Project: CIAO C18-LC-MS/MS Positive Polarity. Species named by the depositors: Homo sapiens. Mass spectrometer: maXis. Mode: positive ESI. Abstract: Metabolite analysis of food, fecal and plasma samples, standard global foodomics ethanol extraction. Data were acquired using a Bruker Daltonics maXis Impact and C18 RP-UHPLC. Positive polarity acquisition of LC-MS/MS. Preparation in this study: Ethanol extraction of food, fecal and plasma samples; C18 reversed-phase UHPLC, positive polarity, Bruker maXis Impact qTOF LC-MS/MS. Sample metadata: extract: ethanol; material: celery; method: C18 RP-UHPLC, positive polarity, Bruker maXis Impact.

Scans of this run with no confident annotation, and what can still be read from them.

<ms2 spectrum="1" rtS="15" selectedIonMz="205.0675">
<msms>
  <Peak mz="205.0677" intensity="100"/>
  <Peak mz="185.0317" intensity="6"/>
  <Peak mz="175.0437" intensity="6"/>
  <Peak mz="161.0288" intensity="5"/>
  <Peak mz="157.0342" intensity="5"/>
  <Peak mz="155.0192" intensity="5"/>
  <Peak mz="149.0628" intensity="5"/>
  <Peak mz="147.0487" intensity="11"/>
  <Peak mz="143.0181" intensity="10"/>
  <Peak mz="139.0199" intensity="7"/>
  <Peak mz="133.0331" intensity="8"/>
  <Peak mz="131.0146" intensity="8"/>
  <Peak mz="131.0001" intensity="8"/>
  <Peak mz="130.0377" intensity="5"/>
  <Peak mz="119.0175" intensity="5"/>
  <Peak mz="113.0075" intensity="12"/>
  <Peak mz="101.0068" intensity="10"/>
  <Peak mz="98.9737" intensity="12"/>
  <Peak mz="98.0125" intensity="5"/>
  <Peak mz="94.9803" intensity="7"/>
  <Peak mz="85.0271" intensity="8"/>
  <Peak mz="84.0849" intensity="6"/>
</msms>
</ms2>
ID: Composition C6H14NaO6+; not identified further. Another ion of the same compound would help confirm this.

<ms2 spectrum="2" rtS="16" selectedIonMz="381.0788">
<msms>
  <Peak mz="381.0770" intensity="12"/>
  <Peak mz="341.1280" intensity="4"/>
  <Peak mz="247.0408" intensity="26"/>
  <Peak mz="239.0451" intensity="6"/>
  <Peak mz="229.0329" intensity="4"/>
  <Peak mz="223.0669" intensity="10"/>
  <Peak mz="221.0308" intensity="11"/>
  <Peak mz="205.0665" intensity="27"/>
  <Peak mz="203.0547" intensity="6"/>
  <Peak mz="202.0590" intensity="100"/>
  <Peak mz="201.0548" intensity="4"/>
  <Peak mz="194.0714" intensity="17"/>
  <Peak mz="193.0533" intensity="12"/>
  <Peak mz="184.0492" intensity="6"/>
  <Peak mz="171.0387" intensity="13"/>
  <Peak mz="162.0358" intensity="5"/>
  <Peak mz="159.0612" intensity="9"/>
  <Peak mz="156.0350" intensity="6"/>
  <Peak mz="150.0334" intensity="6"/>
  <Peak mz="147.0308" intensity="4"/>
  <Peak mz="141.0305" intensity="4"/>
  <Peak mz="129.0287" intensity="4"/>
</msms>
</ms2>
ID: Likely inorganic or metal-containing ion. This scan alone may not settle the call. (p = 0.78)

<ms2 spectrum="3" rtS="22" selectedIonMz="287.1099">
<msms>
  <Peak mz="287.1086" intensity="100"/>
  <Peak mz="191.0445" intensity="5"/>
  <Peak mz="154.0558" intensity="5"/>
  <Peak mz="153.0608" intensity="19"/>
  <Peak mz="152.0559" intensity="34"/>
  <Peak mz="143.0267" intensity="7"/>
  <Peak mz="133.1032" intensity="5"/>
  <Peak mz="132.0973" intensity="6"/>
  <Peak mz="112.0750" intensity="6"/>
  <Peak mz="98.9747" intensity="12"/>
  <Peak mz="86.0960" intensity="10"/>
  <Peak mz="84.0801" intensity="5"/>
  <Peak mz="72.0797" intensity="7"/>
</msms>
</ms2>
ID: By mass alone: 86.0960 C5H12N+, 84.0801 C5H10N+. Commonly read as 86.0960 (leucine or isoleucine immonium), though other structures fit.
